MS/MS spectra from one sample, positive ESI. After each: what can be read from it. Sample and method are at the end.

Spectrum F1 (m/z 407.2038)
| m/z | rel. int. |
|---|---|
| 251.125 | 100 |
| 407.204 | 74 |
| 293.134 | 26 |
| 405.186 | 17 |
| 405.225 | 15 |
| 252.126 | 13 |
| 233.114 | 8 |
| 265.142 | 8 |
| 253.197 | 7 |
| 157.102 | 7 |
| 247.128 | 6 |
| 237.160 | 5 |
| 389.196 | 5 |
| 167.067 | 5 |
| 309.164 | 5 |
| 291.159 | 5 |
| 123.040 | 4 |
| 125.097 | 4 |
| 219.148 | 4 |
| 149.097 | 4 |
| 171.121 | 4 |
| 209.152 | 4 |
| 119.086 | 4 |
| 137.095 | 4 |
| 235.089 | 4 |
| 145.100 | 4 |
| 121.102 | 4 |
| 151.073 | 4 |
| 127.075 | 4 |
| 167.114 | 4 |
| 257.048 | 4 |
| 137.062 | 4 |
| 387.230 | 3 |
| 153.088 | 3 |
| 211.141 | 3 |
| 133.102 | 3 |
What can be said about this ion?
Tentative composition C20H32NaO7+. Retention time: 250 s.
Fragment ions: 407.204 C20H32NaO7+ precursor; 389.196 C20H30NaO6+ loss of H2O; 253.197 C19H25+; 251.125 C12H20NaO4+; 233.114 C12H18NaO3+; 167.067 C7H12NaO3+; 157.102 C12H13+; 149.097 C10H13O+; 125.097 C8H13O+

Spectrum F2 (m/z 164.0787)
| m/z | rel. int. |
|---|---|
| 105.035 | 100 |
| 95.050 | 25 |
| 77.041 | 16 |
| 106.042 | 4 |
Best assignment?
Ion formula C10H11O2+; adduct and structure open. What was isolated is the M+1 isotope of that ion. Retention time: 268 s.

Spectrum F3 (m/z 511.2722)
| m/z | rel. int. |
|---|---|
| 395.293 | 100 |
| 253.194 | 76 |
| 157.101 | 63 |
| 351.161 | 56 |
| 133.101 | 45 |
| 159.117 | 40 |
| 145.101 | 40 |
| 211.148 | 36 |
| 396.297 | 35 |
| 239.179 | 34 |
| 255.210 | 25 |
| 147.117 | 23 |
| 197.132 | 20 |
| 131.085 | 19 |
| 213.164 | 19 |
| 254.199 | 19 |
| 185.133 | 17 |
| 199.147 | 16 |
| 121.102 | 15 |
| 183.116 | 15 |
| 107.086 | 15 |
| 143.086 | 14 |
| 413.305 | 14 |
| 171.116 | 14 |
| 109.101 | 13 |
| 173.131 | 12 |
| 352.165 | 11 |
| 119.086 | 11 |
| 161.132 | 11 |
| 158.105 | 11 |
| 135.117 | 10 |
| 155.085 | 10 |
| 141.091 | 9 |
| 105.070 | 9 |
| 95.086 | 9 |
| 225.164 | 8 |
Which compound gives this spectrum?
Likely formula C27H42O7S ([M+H]+, ion C27H43O7S+). Class: Steroids and steroid derivatives. Retention time: 268 s.
Fragment ions: 413.305 C27H41O3+ loss of H2O4S; 351.161 C19H27O4S+; 255.210 C19H27+; 253.194 C19H25+; 239.179 C18H23+; 225.164 C17H21+; 213.164 C16H21+; 211.148 C16H19+; 197.132 C15H17+; 185.133 C14H17+; 171.116 C13H15+; 161.132 C12H17+; 159.117 C12H15+; 157.101 C12H13+; 155.085 C12H11+; 147.117 C11H15+; 145.101 C11H13+; 143.086 C11H11+; 141.091 C8H13O2+; 135.117 C10H15+; 133.101 C10H13+; 131.085 C10H11+; 121.102 C9H13+; 119.086 C9H11+; 109.101 C8H13+; 107.086 C8H11+; 105.070 C8H9+; 95.086 C7H11+

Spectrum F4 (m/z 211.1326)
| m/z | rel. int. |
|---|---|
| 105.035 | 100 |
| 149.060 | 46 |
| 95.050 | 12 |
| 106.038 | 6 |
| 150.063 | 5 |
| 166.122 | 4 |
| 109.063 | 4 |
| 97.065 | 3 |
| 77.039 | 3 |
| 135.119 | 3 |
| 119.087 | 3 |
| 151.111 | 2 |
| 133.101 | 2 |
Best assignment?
Likely formula C12H18O3 ([M+H]+, ion C12H19O3+). Retention time: 260 s.
Fragment ions: 149.060 C9H9O2+ loss of C3H10O; 105.035 C7H5O+; 95.050 C6H7O+

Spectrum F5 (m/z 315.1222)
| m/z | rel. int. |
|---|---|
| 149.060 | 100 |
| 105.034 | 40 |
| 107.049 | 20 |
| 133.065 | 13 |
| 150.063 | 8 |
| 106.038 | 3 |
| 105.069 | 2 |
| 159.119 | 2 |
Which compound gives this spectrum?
Likely Diethylene glycol dibenzoate, O=C(OCCOCCOC(=O)c1ccccc1)c1ccccc1 (C18H18O5, [M+H]+). A better scan would help confirm this. Retention time: 249 s.
Chance of each structure for C18H18O5 [M+H]+: Diethylene glycol dibenzoate, O=C(OCCOCCOC(=O)c1ccccc1)c1ccccc1 (75%); other (25%)
Fragment ions: 149.060 C9H9O2+ (*CCOC(=O)c1ccccc1); 133.065 C9H9O+; 107.049 C7H7O+ (*C(=O)c1ccccc1); 105.034 C7H5O+ benzoyl

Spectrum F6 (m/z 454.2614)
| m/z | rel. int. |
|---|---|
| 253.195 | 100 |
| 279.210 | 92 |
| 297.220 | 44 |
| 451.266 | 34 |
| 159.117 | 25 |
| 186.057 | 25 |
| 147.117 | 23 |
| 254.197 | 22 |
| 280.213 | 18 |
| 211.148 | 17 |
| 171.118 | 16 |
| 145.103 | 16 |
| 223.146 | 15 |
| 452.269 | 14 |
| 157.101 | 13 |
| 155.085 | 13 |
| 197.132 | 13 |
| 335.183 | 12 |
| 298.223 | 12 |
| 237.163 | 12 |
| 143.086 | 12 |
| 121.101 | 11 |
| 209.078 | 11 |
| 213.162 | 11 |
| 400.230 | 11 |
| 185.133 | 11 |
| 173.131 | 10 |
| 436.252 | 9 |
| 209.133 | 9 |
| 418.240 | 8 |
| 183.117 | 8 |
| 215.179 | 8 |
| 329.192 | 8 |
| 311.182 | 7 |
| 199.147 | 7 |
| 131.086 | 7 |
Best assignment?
Likely formula C24H39NO5S ([M+H]+, ion C24H40NO5S+). Class: Steroids and steroid derivatives. Retention time: 276 s.
Fragment ions: 436.252 C24H38NO4S+ loss of H2O; 418.240 C24H36NO3S+ loss of 2 H2O; 335.183 C23H27S+; 311.182 C21H27S+; 297.220 C21H29O+; 279.210 C21H27+; 253.195 C19H25+; 237.163 C18H21+; 215.179 C16H23+; 211.148 C16H19+; 209.133 C16H17+; 197.132 C15H17+; 186.057 C11H8NO2+; 185.133 C14H17+; 183.117 C14H15+; 171.118 C13H15+; 159.117 C12H15+; 157.101 C12H13+; 155.085 C12H11+; 147.117 C11H15+; 145.103 C11H13+; 143.086 C11H11+; 131.086 C10H11+; 121.101 C9H13+

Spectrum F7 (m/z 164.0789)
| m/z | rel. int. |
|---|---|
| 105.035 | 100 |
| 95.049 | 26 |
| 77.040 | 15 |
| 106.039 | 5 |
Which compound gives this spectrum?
Ion formula C10H11O2+; adduct and structure open. What was isolated is the M+1 isotope of that ion. Retention time: 271 s.

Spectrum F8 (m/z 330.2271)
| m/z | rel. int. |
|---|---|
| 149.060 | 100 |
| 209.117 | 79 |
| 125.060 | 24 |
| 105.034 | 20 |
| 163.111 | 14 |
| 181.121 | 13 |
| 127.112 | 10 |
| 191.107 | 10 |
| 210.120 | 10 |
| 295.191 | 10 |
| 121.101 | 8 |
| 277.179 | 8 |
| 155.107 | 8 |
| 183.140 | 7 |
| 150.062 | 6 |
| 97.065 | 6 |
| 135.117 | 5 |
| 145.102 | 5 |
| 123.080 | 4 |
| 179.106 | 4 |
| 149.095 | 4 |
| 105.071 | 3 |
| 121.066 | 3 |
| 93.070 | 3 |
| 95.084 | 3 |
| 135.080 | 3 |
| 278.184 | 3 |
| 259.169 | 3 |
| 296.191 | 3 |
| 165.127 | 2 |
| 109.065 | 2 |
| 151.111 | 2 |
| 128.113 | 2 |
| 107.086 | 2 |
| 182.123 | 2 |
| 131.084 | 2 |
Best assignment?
Likely formula C17H28O5 ([M+NH4]+, ion C17H32NO5+). A better scan would help confirm this. Retention time: 260 s.
Fragment ions: 295.191 C17H27O4+ loss of H2O + NH3; 277.179 C17H25O3+ loss of 2 H2O + NH3; 183.140 C11H19O2+; 163.111 C11H15O+; 155.107 C9H15O2+; 149.060 C9H9O2+; 145.102 C11H13+; 135.117 C10H15+; 127.112 C8H15O+; 125.060 C7H9O2+; 123.080 C8H11O+; 121.101 C9H13+; 105.034 C7H5O+; 97.065 C6H9O+

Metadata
Source: Homo sapiens
Mass spectrometer: maXis
Preparation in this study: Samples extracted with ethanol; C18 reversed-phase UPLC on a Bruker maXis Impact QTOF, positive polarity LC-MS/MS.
Material: feces
Clinical group: healthy late preterm infant
Method: C18 RP-UPLC maXis Impact positive mode
